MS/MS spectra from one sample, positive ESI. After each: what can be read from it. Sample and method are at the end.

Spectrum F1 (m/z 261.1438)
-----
'86.0964','100' "C5H12N+"
'114.0661','50'
'84.0808','27' "C5H10N+"
'148.0603','18' "C5H10NO4+"
'261.1440','10' "C11H21N2O5+ (precursor)"
'129.1021','6' "C6H13N2O+"
'85.0284','6' "C4H5O2+"
'87.0997','5'
'130.0497','5' "C5H8NO3+"
'69.0701','4'
'147.1126','3'
-----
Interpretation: [M+H]+ of C11H20N2O5; probably Leu-Glu, CC(C)CC(N)C(=O)NC(CCC(=O)O)C(=O)O or a near isomer. Class: Carboxylic acids and derivatives. Estimated probability 0.72. Retention time: 0.4 min.
Structure candidates for C11H20N2O5 [M+H]+, most likely first: Isoleucylglutamate, CCC(C)C(N)C(=O)NC(CCC(=O)O)C(=O)O: 0.16 | Leu-Glu, CC(C)CC(N)C(=O)NC(CCC(=O)O)C(=O)O: 0.08 | other: 0.76

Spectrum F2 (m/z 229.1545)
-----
'229.1546','100' "C11H21N2O3+ (precursor)"
'142.0862','14' "C7H12NO2+ loss of C4H9NO"
'70.0654','8' "C4H8N+"
'60.0812','3' "C3H10N+"
'84.0809','2' "C5H10N+"
'124.0757','2' "C7H10NO+"
'58.0656','1' "C3H8N+"
'170.0811','1' "C8H12NO3+ loss of C3H9N"
'211.1077','1'
'114.0549','1' "C5H8NO2+"
'143.0900','1'
'72.0809','1' "C4H10N+"
'184.1086','1'
'86.0965','1' "C5H12N+"
'98.0600','1' "C5H8NO+"
'193.0969','1'
'129.1021','1' "C6H13N2O+"
'159.0765','1'
'211.1429','1'
'114.0663','1'
'115.0868','1'
'194.0815','1'
-----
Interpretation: Tentatively Tmap, CC(C(=O)N1CCCC1C(=O)[O-])[N+](C)(C)C (C11H21N2O3, [M]+). Class: Carboxylic acids and derivatives. Estimated probability 0.69. Retention time: 0.5 min.
Structure candidates for C11H20N2O3 [M]+, most likely first: Tmap, CC(C(=O)N1CCCC1C(=O)[O-])[N+](C)(C)C: 0.69 | other: 0.31

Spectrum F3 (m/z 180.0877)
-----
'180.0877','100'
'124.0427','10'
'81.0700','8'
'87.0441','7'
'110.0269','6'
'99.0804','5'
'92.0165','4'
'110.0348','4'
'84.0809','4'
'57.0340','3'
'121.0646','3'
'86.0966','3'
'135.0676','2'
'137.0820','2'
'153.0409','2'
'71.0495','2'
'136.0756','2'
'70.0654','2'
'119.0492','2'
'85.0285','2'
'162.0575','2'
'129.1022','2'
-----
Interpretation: Best ion formula, uncertain: C7H10N5O+. The call may need more than this one scan. Retention time: 0.5 min.

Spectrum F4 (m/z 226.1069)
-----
'226.1072','100' "C11H16NO4+ (precursor)"
'116.0706','24' "C5H10NO2+"
'70.0654','21' "C4H8N+"
'84.0445','15' "C4H6NO+"
'126.0550','13' "C6H8NO2+"
'209.0925','12'
'208.0957','10' "C11H14NO3+ loss of H2O"
'181.0975','10'
'182.0813','10' "C9H12NO3+ loss of C2H4O"
'84.0809','10' "C5H10N+"
'120.0807','8' "C8H10N+"
'82.0653','7' "C5H8N+"
'149.0596','6' "C9H9O2+ loss of C2H7NO2"
'109.0475','6'
'180.0650','6' "C9H10NO3+ loss of C2H6O"
'149.0708','6'
'163.0751','5' "C10H11O2+ loss of CH5NO2"
'166.0862','5' "C9H12NO2+ loss of C2H4O2"
'151.0393','5' "C8H7O3+ loss of C3H9NO"
'145.0758','5'
'108.0445','5' "C6H6NO+"
'127.0390','5' "C6H7O3+ loss of C5H9NO"
-----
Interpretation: Ion C11H16NO4+, likely [M+H]+ of C11H15NO4; structure open. Estimated probability 0.78. Retention time: 0.7 min.

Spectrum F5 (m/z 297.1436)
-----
'297.1437','100' "C14H21N2O5+ (precursor)"
'192.1017','31' "C11H14NO2+"
'84.0809','11' "C5H10N+"
'126.0549','10' "C6H8NO2+"
'255.1335','9' "C12H19N2O4+ loss of C2H2O"
'210.1124','7' "C11H16NO3+ loss of C3H5NO2"
'130.0862','6' "C6H12NO2+"
'280.1163','6' "C14H18NO5+ loss of NH3"
'234.1124','5' "C13H16NO3+ loss of CH5NO2"
'194.1174','4' "C11H16NO2+"
'193.1054','4'
'86.0965','3' "C5H12N+"
'126.0912','3' "C7H12NO+"
'279.1333','3' "C14H19N2O4+ loss of H2O"
'120.0807','2' "C8H10N+"
'262.0706','2'
'262.1069','2' "C14H16NO4+ loss of H2O + NH3"
'192.0293','2'
'253.1549','1' "C13H21N2O3+ loss of CO2"
'154.0863','1' "C8H12NO2+"
'110.0964','1' "C7H12N+"
'209.1280','1' "C11H17N2O2+ loss of C3H4O3"
-----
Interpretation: The ion is C14H21N2O5+. Class: Carboxylic acids and derivatives. A better scan would help confirm this. Estimated probability 0.95. Retention time: 0.7 min.

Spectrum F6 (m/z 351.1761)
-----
'128.1070','100' "C7H14NO+"
'86.0966','94' "C5H12N+"
'267.1338','60' "C13H19N2O4+ loss of CH8O4"
'120.0808','59' "C8H10N+"
'231.1340','47' "C10H19N2O4+"
'84.0809','45' "C5H10N+"
'190.0859','45' "C11H12NO2+"
'70.0655','41' "C4H8N+"
'189.1234','37' "C8H17N2O3+"
'72.0810','34' "C4H10N+"
'136.0758','30' "C8H10NO+"
'297.1438','24' "C14H21N2O5+ loss of 3 H2O"
'84.0445','23' "C4H6NO+"
'129.1021','22' "C6H13N2O+"
'116.0708','21' "C5H10NO2+"
'130.0861','18' "C6H12NO2+"
'130.0498','18' "C5H8NO3+"
'74.0603','16' "C3H8NO+"
'85.0284','15' "C4H5O2+"
'110.0713','14'
'128.0707','14' "C6H10NO2+"
'315.1539','13' "C14H23N2O6+ loss of 2 H2O"
-----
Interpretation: Best ion formula, uncertain: C14H27N2O8+. Estimated probability 0.74. Retention time: 0.7 min.

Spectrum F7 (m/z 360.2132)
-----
'86.0965','100' "C5H12N+"
'185.1648','82' "C10H21N2O+"
'72.0810','66' "C4H10N+"
'213.1597','32' "C11H21N2O2+"
'148.0604','21' "C5H10NO4+"
'239.0226','16'
'261.1441','15' "C11H21N2O5+ loss of C5H9NO"
'70.0654','10' "C4H8N+"
'186.1681','9'
'129.1022','8' "C6H13N2O+"
'175.1192','7'
'84.0810','6' "C5H10N+"
'257.0326','6'
'318.9784','5'
'199.1802','5' "C11H23N2O+"
'87.0997','5'
'130.0497','5' "C5H8NO3+"
'214.1624','4'
'133.0607','4'
'336.9895','4'
'116.0705','4'
'84.0446','4'
-----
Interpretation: Tentatively Leu-Val-Glu, CC(C)CC(N)C(=O)NC(C(=O)NC(CCC(=O)O)C(=O)O)C(C)C or a related isomer (C16H29N3O6, [M+H]+). Class: Polypeptides. Estimated probability 0.50. Retention time: 0.8 min.
Structure candidates for C16H29N3O6 [M+H]+, most likely first: Leu-Val-Glu, CC(C)CC(N)C(=O)NC(C(=O)NC(CCC(=O)O)C(=O)O)C(C)C: 0.08 | Val-Leu-Glu, CC(C)CC(NC(=O)C(N)C(C)C)C(=O)NC(CCC(=O)O)C(=O)O: 0.06 | other: 0.86

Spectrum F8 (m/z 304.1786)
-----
'304.1763','100' "C15H22N5O2+ (precursor)"
'245.1284','92' "C14H17N2O2+ loss of CH5N3"
'86.0965','89' "C5H12N+"
'159.1129','54' "C7H15N2O2+"
'132.1018','43' "C6H14NO2+"
'217.1335','28' "C13H17N2O+ loss of C2H5N3O"
'72.0811','24' "C4H10N+"
'127.0501','24' "C5H7N2O2+"
'240.1342','21'
'173.0557','21'
'145.0608','20'
'143.1179','19' "C7H15N2O+"
'246.1314','15'
'187.1080','14'
'189.1234','14'
'287.1497','12' "C15H19N4O2+ loss of NH3"
'84.0808','12' "C5H10N+"
'76.0395','11' "C2H6NO2+"
'70.0290','10' "C3H4NO+"
'84.0445','9' "C4H6NO+"
'87.0997','9'
'98.0601','9' "C5H8NO+"
-----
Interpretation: Tentatively N=C(N)NCCCC1NC(=O)C(Cc2ccccc2)NC1=O or a related isomer (C15H21N5O2, [M+H]+). Class: Carboxylic acids and derivatives. Estimated probability 0.69. Retention time: 0.9 min.
Structure candidates for C15H21N5O2 [M+H]+, most likely first: N=C(N)NCCCC1NC(=O)C(Cc2ccccc2)NC1=O: 0.69 | other: 0.31

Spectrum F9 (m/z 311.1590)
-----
'311.1593','100' "C15H23N2O5+ (precursor)"
'288.9684','33'
'84.0809','25' "C5H10N+"
'140.0706','24' "C7H10NO2+"
'306.9788','18'
'70.0654','13' "C4H8N+"
'169.1336','12' "C9H17N2O+"
'130.0862','12' "C6H12NO2+"
'86.0965','9' "C5H12N+"
'197.1280','7' "C10H17N2O2+"
'126.0912','6' "C7H12NO+"
'269.1487','6' "C13H21N2O4+ loss of C2H2O"
'294.1321','6' "C15H20NO5+ loss of NH3"
'116.0706','5' "C5H10NO2+"
'276.1225','4' "C15H18NO4+ loss of H2O + NH3"
'120.0810','4' "C8H10N+"
'126.0221','4'
'248.1277','4' "C14H18NO3+ loss of CH5NO2"
'134.0599','4' "C8H8NO+"
'154.0862','4' "C8H12NO2+"
'115.0753','4' "C6H11O2+"
'227.0230','3'
-----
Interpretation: Best ion formula, uncertain: C15H23N2O5+. A better scan would help confirm this. Estimated probability 0.82. Retention time: 0.9 min.

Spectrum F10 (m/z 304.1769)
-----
'304.1744','100' "C14H26NO6+ (precursor)"
'85.0285','66' "C4H5O2+"
'125.0596','54' "C7H9O2+"
'143.0703','36' "C7H11O3+"
'86.0965','26' "C5H12N+"
'116.0706','25' "C5H10NO2+"
'227.0916','22' "C11H15O5+ loss of C3H11NO"
'60.0812','21' "C3H10N+"
'245.1015','17' "C11H17O6+ loss of C3H9N"
'145.0970','17'
'161.0820','12'
'76.0395','12' "C2H6NO2+"
'100.0756','12' "C5H10NO+"
'113.0709','12'
'70.0655','10' "C4H8N+"
'149.0598','10' "C9H9O2+"
'173.0919','9'
'132.1020','9' "C6H14NO2+"
'84.0809','9' "C5H10N+"
'115.0751','9' "C6H11O2+"
'110.0714','8'
'74.0604','8' "C3H8NO+"
-----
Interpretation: Probably CAR 7:1;O2, C14H25NO6, as [M+H]+. Estimated probability 0.74. Retention time: 1.0 min.

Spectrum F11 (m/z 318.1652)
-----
'76.0395','100' "C2H6NO2+"
'160.0968','80' "C7H14NO3+"
'86.0965','64' "C5H12N+"
'125.0960','58' "C8H13O+"
'85.0649','43' "C5H9O+"
'132.1019','28' "C6H14NO2+"
'57.0704','24' "C4H9+"
'97.1011','19' "C7H13+"
'159.0766','17' "C6H11N2O3+"
'70.0654','14' "C4H8N+"
'141.0659','13' "C6H9N2O2+"
'84.0809','12' "C5H10N+"
'72.0809','11' "C4H10N+"
'187.0713','11' "C7H11N2O4+"
'84.0444','11' "C4H6NO+"
'143.1063','11' "C8H15O2+"
'141.0181','10' "C6H5O4+"
'85.0285','10' "C4H5O2+"
'173.1288','9' "C8H17N2O2+"
'143.1179','8' "C7H15N2O+"
'189.1227','8' "C8H17N2O3+"
'116.0705','8' "C5H10NO2+"
-----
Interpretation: Best ion formula, uncertain: C13H24N3O6+. Estimated probability 0.55. Retention time: 1.1 min.
Structure candidates for C13H23N3O6 [M+H]+, most likely first: Gly-Glu-Leu, CC(C)CC(NC(=O)C(CCC(=O)O)NC(=O)CN)C(=O)O: 0.10 | Glu-Gly-Ile, CCC(C)C(NC(=O)CNC(=O)C(N)CCC(=O)O)C(=O)O: 0.05 | Leu-Glu-Gly, CC(C)CC(N)C(=O)NC(CCC(=O)O)C(=O)NCC(=O)O: 0.03 | other: 0.82

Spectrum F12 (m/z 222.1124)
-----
'120.0807','100' "C8H10N+"
'204.0292','92'
'166.0863','62' "C9H12NO2+ loss of C3H4O"
'222.1123','50' "C12H16NO3+ (precursor)"
'119.0492','23' "C8H7O+"
'178.1224','23' "C11H16NO+ loss of CO2"
'176.0342','20'
'58.0656','19' "C3H8N+"
'177.1024','18'
'205.0321','12'
'194.0442','11'
'163.0387','10' "C9H7O3+ loss of C3H9N"
'182.0789','8'
'91.0540','8' "C7H7+"
'135.0437','7' "C8H7O2+ loss of C4H9NO"
'84.0807','6' "C5H10N+"
'70.0654','6' "C4H8N+"
'72.0810','5' "C4H10N+"
'163.0753','5' "C10H11O2+ loss of C2H5NO"
'120.0441','5' "C7H6NO+"
'74.0602','4' "C3H8NO+"
'193.0326','4'
-----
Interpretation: Tentatively 3-phenyl-2-(propanoylamino)propanoic acid, CCC(=O)NC(Cc1ccccc1)C(=O)O (C12H15NO3, [M+H]+). Class: Carboxylic acids and derivatives. Estimated probability 0.69. Retention time: 1.1 min.
Structure candidates for C12H15NO3 [M+H]+, most likely first: 3-phenyl-2-(propanoylamino)propanoic acid, CCC(=O)NC(Cc1ccccc1)C(=O)O: 0.69 | other: 0.31

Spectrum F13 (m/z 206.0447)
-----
'206.0446','100' "C10H8NO4+ (precursor)"
'178.0497','94' "C9H8NO3+ loss of CO"
'179.0531','11'
-----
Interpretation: Tentatively xanthurenic acid, O=C(O)c1cc(O)c2cccc(O)c2n1 (C10H7NO4, [M+H]+). Class: Quinolines and derivatives. Estimated probability 0.52. Retention time: 1.2 min.
Structure candidates for C10H7NO4 [M+H]+, most likely first: xanthurenic acid, O=C(O)c1cc(O)c2cccc(O)c2n1: 0.52 | 6-hydroxykynurenic acid, O=C(O)c1cc(=O)c2cc(O)ccc2[nH]1: 0.04 | other: 0.44

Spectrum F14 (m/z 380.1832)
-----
'120.0808','100' "C8H10N+"
'219.1494','54' "C13H19N2O+"
'72.0811','44' "C4H10N+"
'247.1441','12' "C14H19N2O2+"
'220.1527','9'
'70.0654','8' "C4H8N+"
'74.0603','8' "C3H8NO+"
'121.0845','7'
'84.0807','6' "C5H10N+"
'116.0705','5' "C5H10NO2+"
'86.0965','5' "C5H12N+"
'216.0981','5' "C8H14N3O4+"
'233.1135','5' "C9H17N2O5+"
'334.9738','5'
'248.1138','5' "C10H18NO6+"
'352.9852','4'
'188.1026','4'
'234.0650','4'
'230.1040','4'
'171.0765','4'
-----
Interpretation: Tentatively Val-Phe-Asp, CC(C)C(N)C(=O)NC(Cc1ccccc1)C(=O)NC(CC(=O)O)C(=O)O or a related isomer (C18H25N3O6, [M+H]+). Class: Polypeptides. Estimated probability 0.60. Retention time: 1.3 min.
Structure candidates for C18H25N3O6 [M+H]+, most likely first: Val-Phe-Asp, CC(C)C(N)C(=O)NC(Cc1ccccc1)C(=O)NC(CC(=O)O)C(=O)O: 0.60 | other: 0.40

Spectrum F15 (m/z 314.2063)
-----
'114.0662','100' "C4H8N3O+"
'314.2069','94' "C15H28N3O4+ (precursor)"
'70.0654','65' "C4H8N+"
'116.0707','48' "C5H10NO2+"
'72.0811','43' "C4H10N+"
'269.1861','42' "C14H25N2O3+ loss of CH3NO"
'215.1392','39' "C10H19N2O3+ loss of C5H9NO"
'84.0809','36' "C5H10N+"
'85.0285','32' "C4H5O2+"
'86.0965','30' "C5H12N+"
'171.1488','17' "C9H19N2O+"
'132.0447','17' "C8H6NO+"
'297.1451','16'
'268.0963','16'
'110.0713','14' "C5H8N3+"
'166.0616','12' "C7H8N3O2+"
'129.1022','12' "C6H13N2O+"
'128.0706','10' "C6H10NO2+"
'251.1753','9' "C14H23N2O2+ loss of CH5NO2"
'169.1335','9' "C9H17N2O+"
'201.1239','9' "C9H17N2O3+"
'130.0863','8' "C6H12NO2+"
-----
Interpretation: Ion C15H28N3O4+, likely [M+H]+ of C15H27N3O4; structure open. Estimated probability 0.74. Retention time: 1.3 min.

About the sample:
Organism: Mus musculus
Instrument: Q Exactive
Preparation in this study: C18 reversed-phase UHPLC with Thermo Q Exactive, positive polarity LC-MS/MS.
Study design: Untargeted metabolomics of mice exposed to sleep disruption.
Sample: method: C18 reversed-phase UHPLC, positive mode, Q Exactive; treatment: sleep disruption (group not specified); strain: C57BL/6N
Data set: ONR MouseStudy
Accession: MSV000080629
